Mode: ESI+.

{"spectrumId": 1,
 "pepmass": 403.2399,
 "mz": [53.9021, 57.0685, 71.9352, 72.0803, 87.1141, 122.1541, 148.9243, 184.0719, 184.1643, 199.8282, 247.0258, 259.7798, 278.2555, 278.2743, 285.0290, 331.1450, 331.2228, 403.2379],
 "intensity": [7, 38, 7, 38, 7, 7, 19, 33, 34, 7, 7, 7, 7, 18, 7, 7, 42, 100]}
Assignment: Low-mass fragments fit 72.0803 C4H10N+, 57.0685 C4H9+. RT 12.7 min. CE 20.

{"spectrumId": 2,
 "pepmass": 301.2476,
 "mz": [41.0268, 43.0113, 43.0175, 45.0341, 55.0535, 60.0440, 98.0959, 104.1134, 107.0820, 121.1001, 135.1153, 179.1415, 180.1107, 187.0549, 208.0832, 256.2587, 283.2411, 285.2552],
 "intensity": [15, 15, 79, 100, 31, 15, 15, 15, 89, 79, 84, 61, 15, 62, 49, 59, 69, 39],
 "ion": ["", "", "C2H3O+", "C2H5O+", "C4H7+", "", "", "", "", "C9H13+", "C10H15+", "C12H19O+", "", "", "", "", "C21H31+ loss of H2O", ""]}
Assignment: Best ion formula, uncertain: C21H33O+. A better scan would help confirm this. (p = 0.69). RT 12.7 min. CE 20.
Chance of each structure: 3alpha-hydroxy-5alpha-pregnan-20-one, CC(=O)C1CCC2C3CCC4CC(O)CCC4(C)C3CCC12C as [M+H-H2O]+ (24%); 5alpha-Pregn-2-en-20-one, CC(=O)C1CCC2C3CCC4CC=CCC4(C)C3CCC12C as [M+H]+ (6%); CC1CC2(C)C(CCC3C4=C(CCC32)C(C)(C)CC4)CC1=O as [M+H]+ (3%); none of these (67%)

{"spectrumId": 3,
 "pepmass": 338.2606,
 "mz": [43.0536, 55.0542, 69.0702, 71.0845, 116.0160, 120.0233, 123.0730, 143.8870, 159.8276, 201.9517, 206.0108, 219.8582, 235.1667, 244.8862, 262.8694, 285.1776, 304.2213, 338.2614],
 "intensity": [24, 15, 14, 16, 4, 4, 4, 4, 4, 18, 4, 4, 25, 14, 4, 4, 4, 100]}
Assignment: Low-mass fragments fit 71.0845 C5H11+, 69.0702 C5H9+, 55.0542 C4H7+, 43.0536 C3H7+. RT 12.7 min. CE 20.

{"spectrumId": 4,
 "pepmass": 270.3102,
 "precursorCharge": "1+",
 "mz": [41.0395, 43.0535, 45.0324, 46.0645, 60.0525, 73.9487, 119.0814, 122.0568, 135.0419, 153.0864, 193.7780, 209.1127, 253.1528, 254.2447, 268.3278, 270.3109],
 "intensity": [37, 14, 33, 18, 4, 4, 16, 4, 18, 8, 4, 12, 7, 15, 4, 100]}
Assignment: Low-mass fragments fit 46.0645 C2H8N+, 45.0324 C2H5O+, 43.0535 C3H7+, 41.0395 C3H5+. RT 12.6 min. CE 20.

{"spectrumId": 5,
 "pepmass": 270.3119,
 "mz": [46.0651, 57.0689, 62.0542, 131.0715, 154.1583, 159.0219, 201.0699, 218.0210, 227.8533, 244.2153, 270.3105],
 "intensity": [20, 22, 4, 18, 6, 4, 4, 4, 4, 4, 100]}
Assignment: Formula candidates: C18H40N+, score 0.47. Low-mass fragments fit 57.0689 C4H9+, 46.0651 C2H8N+. RT 12.6 min. CE 20.

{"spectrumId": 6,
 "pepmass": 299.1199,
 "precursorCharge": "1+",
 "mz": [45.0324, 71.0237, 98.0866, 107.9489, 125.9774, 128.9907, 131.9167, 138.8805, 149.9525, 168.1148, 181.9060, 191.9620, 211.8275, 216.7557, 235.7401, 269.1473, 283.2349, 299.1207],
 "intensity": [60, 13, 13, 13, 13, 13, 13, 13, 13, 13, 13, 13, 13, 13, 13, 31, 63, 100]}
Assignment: Low-mass fragments fit 71.0237 C2H3N2O+, 45.0324 C2H5O+. RT 12.6 min. CE 20.

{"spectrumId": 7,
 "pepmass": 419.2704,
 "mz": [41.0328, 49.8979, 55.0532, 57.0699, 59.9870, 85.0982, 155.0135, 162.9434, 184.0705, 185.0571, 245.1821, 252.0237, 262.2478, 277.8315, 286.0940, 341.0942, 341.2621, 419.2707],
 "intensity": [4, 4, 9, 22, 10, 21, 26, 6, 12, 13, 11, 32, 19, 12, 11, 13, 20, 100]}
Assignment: Low-mass fragments fit 57.0699 C4H9+, 55.0532 C4H7+. RT 12.6 min. CE 20.

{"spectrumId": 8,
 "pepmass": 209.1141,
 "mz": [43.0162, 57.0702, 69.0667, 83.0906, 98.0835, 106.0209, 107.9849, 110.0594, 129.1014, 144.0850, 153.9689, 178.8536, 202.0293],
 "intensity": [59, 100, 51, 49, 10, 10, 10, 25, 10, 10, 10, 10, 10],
 "ion": ["C2H3O+", "C4H9+", "", "", "", "", "", "", "", "", "", "", ""]}
Assignment: Best ion formula, uncertain: C12H17O3+. A better scan would help confirm this. (p = 0.73). RT 12.7 min. CE 20.

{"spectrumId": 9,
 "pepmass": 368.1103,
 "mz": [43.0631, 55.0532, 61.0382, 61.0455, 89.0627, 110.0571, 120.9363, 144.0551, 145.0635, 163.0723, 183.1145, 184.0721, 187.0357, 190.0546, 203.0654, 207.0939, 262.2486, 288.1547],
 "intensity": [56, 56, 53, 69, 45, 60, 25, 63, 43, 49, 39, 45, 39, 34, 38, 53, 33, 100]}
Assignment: Losses from the precursor: SO3 to 288.1547. Low-mass fragments fit 55.0532 C4H7+. RT 12.7 min. CE 20.

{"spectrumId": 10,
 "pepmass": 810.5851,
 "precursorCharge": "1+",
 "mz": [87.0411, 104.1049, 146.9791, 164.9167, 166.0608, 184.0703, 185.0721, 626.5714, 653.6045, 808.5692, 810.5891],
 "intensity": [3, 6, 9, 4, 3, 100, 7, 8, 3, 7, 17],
 "ion": ["", "C5H14NO+", "", "", "", "C5H15NO4P+", "", "", "", "", "C46H85NO8P+ precursor"]}
Assignment: C46H85NO8P+; most likely C46H84NO8P as [M+H]+. No structure assigned. A better scan would help confirm this. (p = 0.87). RT 12.7 min. CE 20.

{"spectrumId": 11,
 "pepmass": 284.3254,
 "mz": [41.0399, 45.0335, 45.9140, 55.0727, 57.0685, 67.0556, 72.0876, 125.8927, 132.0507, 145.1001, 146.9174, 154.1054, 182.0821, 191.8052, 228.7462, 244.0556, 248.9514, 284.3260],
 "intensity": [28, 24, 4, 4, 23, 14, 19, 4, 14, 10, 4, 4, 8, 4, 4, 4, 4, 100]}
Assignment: Low-mass fragments fit 67.0556 C5H7+, 57.0685 C4H9+, 45.0335 C2H5O+, 41.0399 C3H5+. RT 12.6 min. CE 20.

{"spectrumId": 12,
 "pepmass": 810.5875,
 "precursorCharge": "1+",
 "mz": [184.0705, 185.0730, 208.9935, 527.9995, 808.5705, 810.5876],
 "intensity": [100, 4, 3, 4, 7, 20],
 "ion": ["C5H15NO4P+", "", "", "", "", "C46H85NO8P+ precursor"]}
Assignment: Likely the lipid PC 38:4 (C46H84NO8P, [M+H]+). (p = 0.75). RT 12.7 min. CE 20.

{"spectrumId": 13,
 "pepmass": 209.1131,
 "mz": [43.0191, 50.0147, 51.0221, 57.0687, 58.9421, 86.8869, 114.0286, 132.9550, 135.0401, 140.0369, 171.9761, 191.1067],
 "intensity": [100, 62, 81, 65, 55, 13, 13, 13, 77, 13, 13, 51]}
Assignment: Low-mass fragments fit 57.0687 C4H9+, 43.0191 C2H3O+. RT 12.6 min. CE 20.

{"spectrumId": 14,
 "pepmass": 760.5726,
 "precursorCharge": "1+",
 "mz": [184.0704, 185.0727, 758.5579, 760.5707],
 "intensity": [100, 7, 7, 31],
 "ion": ["C5H15NO4P+", "", "", ""]}
Assignment: C42H83NO8P+; most likely C42H82NO8P as [M+H]+. No structure assigned. A better scan would help confirm this. (p = 0.80). RT 12.6 min. CE 20.

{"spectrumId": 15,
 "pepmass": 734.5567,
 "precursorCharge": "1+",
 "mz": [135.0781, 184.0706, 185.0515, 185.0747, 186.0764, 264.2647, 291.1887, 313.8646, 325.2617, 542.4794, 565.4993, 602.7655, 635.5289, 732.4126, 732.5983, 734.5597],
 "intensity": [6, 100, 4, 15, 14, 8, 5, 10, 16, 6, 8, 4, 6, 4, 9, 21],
 "ion": ["C9H11O+", "C5H15NO4P+", "", "", "C8H12NO4+", "C18H34N+", "", "", "", "", "", "", "", "", "", "C40H81NO8P+ precursor"]}
Assignment: Tentatively the lipid PC 32:0 (C40H80NO8P, [M+H]+). (p = 0.52). RT 12.7 min. CE 20.

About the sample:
Organism: Homo sapiens
Mass spectrometer: Bruker TIMS tof MS
Preparation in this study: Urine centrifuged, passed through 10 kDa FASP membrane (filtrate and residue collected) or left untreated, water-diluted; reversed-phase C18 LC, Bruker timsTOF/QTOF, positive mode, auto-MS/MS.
Material: urine
Extract: untreated raw urine
Sample: sample source: Urine; chromatography: Reversed phase; Bruker Intensity Solo 1.8 C18-2 (2.1 × 100 mm 1.8 μm 90 Å); factor: Metabolite peak Area
Dataset: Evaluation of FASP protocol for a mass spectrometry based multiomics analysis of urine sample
